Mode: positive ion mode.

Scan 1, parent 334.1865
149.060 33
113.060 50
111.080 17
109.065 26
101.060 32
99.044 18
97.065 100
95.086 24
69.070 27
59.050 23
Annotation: Ion C15H28NO7+, likely [M+NH4]+ of C15H24O7; structure open. RT = 3.7 min.
Fragment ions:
m/z 59.050 C3H7O+
m/z 69.070 C5H9+
m/z 95.086 C7H11+
m/z 97.065 C6H9O+
m/z 99.044 C5H7O2+
m/z 101.060 C5H9O2+
m/z 109.065 C7H9O+
m/z 111.080 C7H11O+
m/z 113.060 C6H9O2+
m/z 149.060 C9H9O2+
Structure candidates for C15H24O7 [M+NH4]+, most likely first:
0.11 CC1(C)OCC(C2OC(C)(C)OC2C2OC(C)(C)OC2=O)O1
0.89 not listed

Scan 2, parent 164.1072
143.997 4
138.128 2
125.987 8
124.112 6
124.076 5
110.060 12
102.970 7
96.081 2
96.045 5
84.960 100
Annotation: Ion formula C10H14NO+; adduct and structure open. This scan alone may not settle the call. Some main peaks are unassigned, so the spectrum may be mixed. RT = 3.8 min

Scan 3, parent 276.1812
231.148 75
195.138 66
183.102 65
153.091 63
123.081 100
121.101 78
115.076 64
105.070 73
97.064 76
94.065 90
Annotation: Ion formula C13H26NO5+; adduct and structure open. This scan alone may not settle the call. RT = 3.8 min.
Fragment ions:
m/z 97.064 C6H9O+
m/z 105.070 C8H9+
m/z 115.076 C6H11O2+
m/z 121.101 C9H13+
m/z 123.081 C8H11O+
m/z 183.102 C10H15O3+ loss of C3H11NO2
m/z 195.138 C12H19O2+ loss of CH7NO3

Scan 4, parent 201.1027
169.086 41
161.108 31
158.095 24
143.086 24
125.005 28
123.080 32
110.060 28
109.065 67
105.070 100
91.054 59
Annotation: Ion C12H13N2O+, likely [M+H]+ of C12H12N2O; structure open. RT = 3.8 min.
Fragment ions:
m/z 91.054 C7H7+
m/z 105.070 C8H9+ loss of C4H4N2O
m/z 109.065 C7H9O+ loss of C5H4N2
m/z 110.060 C6H8NO+ loss of C6H5N
m/z 123.080 C8H11O+ loss of C4H2N2
m/z 143.086 C11H11+ loss of CH2N2O

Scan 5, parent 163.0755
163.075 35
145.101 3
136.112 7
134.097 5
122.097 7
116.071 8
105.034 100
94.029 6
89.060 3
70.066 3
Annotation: Ion C10H11O2+, likely [M+H]+ of C10H10O2; structure open. RT = 3.8 min.
Fragment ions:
m/z 105.034 C7H5O+ loss of C3H6O
m/z 163.075 precursor
Structure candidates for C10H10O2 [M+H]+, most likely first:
0.26 Benzoylacetone, CC(=O)CC(=O)c1ccccc1
0.14 Allyl benzoate, C=CCOC(=O)c1ccccc1
0.10 1-hexa-1,3,5-triynoxybutan-2-ol, C#CC#CC#COCC(O)CC
0.50 not listed

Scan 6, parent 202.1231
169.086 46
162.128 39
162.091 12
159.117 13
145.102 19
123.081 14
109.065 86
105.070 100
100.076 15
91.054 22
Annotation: Ion formula probably C13H16NO+. RT = 3.9 min.
Fragment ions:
m/z 91.054 C7H7+
m/z 100.076 C5H10NO+
m/z 105.070 C8H9+ loss of C5H7NO
m/z 109.065 C7H9O+ loss of C6H7N
m/z 123.081 C8H11O+ loss of C5H5N
m/z 145.102 C11H13+ loss of C2H3NO
m/z 159.117 C12H15+ loss of HNCO
m/z 162.091 C10H12NO+ loss of C3H4

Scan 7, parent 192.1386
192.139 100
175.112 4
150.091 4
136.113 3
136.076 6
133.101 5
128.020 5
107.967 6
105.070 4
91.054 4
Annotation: Ion C12H18NO+, likely [M+H]+ of C12H17NO; structure open. RT = 3.9 min.
Fragment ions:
m/z 91.054 C7H7+
m/z 105.070 C8H9+ loss of C4H9NO
m/z 133.101 C10H13+ loss of C2H5NO
m/z 136.076 C8H10NO+ loss of C4H8
m/z 136.113 C9H14N+ loss of C3H4O
m/z 150.091 C9H12NO+ loss of C3H6
m/z 175.112 C12H15O+ loss of NH3
m/z 192.139 precursor

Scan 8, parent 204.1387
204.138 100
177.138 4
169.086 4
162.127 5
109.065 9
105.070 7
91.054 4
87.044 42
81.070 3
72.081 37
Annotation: Ion formula C13H18NO+; adduct and structure open. RT = 3.9 min.
Fragment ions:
m/z 72.081 C4H10N+
m/z 81.070 C6H9+
m/z 91.054 C7H7+
m/z 105.070 C8H9+ loss of C5H9NO
m/z 109.065 C7H9O+ loss of C6H9N
m/z 162.127 C11H16N+ loss of C2H2O
m/z 204.138 precursor

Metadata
Organism or sample type: Homo sapiens
Mass spectrometer: Q Exactive
Study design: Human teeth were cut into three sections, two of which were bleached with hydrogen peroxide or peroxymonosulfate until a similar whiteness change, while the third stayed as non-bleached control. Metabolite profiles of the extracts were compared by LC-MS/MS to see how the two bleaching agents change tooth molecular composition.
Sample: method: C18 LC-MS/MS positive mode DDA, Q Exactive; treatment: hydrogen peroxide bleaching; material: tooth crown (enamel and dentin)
Title: phase 3 300 human teeth samples
